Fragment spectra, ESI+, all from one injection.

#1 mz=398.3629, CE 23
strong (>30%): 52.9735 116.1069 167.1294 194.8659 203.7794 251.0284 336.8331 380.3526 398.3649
Ion formula C24H48NO3+; adduct and structure open. Eluted at 1337 s.

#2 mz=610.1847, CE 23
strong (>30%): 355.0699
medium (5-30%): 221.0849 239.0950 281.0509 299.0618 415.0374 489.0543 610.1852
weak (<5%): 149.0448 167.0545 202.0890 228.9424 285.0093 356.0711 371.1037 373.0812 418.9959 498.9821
Reads as siloxane background ion. (p = 0.95). Eluted at 1337 s.

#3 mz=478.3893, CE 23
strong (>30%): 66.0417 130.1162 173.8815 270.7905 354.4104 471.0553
Best ion formula, uncertain: C29H52NO4+. Some main peaks are unassigned, so the spectrum may be mixed. The spectrum may be mixed. Eluted at 1337 s.

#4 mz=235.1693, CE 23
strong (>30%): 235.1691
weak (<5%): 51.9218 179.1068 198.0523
Ion formula C15H23O2+; adduct and structure open. Eluted at 1338 s.

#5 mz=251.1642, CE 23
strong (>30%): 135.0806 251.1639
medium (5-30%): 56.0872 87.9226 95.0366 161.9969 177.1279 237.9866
Best ion formula, uncertain: C15H23O3+. (p = 0.89). Eluted at 1340 s.
Peak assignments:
- m/z 135.0806 C9H11O+
- m/z 177.1279 C12H17O+
- m/z 251.1639 precursor

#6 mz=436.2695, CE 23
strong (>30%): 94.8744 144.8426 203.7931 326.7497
Best ion formula, uncertain: C24H38NO6+. Another ion of the same compound would help confirm this. Some main peaks are unassigned, so the spectrum may be mixed. Eluted at 1340 s.

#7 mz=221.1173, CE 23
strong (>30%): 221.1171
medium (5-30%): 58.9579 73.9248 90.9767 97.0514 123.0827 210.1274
Best ion formula, uncertain: C13H17O3+. Possibly formed in the source. Eluted at 1341 s.

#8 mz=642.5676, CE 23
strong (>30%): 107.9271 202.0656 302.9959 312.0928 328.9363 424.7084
Ion formula C38H76NO6+; adduct and structure open. A better scan would help confirm this. Some main peaks are unassigned, so the spectrum may be mixed. Eluted at 1342 s.

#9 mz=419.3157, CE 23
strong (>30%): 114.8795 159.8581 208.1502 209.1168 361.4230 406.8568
Best ion formula, uncertain: C26H43O4+. Some main peaks are unassigned, so the spectrum may be mixed. The spectrum may be mixed. Eluted at 1342 s.

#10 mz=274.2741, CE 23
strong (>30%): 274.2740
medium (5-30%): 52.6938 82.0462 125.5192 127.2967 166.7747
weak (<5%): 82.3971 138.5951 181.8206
Best ion formula, uncertain: C16H36NO2+. A better scan would help confirm this. Eluted at 1342 s.

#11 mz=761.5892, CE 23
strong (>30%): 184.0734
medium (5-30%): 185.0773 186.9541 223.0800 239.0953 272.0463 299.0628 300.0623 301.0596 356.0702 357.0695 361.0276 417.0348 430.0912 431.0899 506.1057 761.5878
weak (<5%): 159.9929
Lipid PC 34:1 (C42H82NO8P, [M+H]+); chains and positions are not fixed. What was isolated is the M+1 isotope of that ion. (p = 0.90) The spectrum may be mixed. Eluted at 1343 s.

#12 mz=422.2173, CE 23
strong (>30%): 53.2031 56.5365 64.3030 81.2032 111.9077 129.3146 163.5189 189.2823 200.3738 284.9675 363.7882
Best ion formula, uncertain: C22H32NO7+. A better scan would help confirm this. Some main peaks are unassigned, so the spectrum may be mixed. Eluted at 1345 s.

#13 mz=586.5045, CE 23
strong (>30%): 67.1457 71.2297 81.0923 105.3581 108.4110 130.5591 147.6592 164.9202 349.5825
Ion formula C34H68NO6+; adduct and structure open. A better scan would help confirm this. Some main peaks are unassigned, so the spectrum may be mixed. Eluted at 1346 s.

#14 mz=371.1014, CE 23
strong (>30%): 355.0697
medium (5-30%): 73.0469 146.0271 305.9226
Reads as siloxane background ion. A better scan would help confirm this. (p = 0.93). Eluted at 1346 s.

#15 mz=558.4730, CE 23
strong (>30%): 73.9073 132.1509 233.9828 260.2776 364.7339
Best ion formula, uncertain: C32H64NO6+. A better scan would help confirm this. Some main peaks are unassigned, so the spectrum may be mixed. Eluted at 1347 s.

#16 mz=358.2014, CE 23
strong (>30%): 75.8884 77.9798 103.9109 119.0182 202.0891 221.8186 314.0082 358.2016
Ion formula C21H28NO4+; adduct and structure open. A better scan would help confirm this. Some main peaks are unassigned, so the spectrum may be mixed. Eluted at 1347 s.

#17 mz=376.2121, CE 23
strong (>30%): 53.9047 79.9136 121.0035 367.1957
Best ion formula, uncertain: C21H30NO5+. Another ion of the same compound would help confirm this. Some main peaks are unassigned, so the spectrum may be mixed. Eluted at 1347 s.

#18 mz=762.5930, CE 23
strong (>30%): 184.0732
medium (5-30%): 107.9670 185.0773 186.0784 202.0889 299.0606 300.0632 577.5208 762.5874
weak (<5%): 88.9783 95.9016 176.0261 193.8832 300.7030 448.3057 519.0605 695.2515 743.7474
Probably PC 34:1, C42H82NO8P, as [M+H]+. What was isolated is the M+2 isotope of that ion. (p = 0.82) The spectrum may be mixed. Eluted at 1348 s.

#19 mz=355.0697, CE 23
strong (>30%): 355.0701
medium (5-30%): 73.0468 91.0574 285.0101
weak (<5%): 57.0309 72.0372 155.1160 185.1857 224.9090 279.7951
Reads as siloxane background ion. (p = 0.95). Eluted at 1349 s.

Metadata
Species: Homo sapiens
Acquired on: Thermo Orbitrap Exploris 240
Treatment: HCMV infection (TB40/E-GFP)
Time: 48 hours post infection
Material: cultured fibroblast cells
Strain: HFF-hTERT fibroblasts
Project: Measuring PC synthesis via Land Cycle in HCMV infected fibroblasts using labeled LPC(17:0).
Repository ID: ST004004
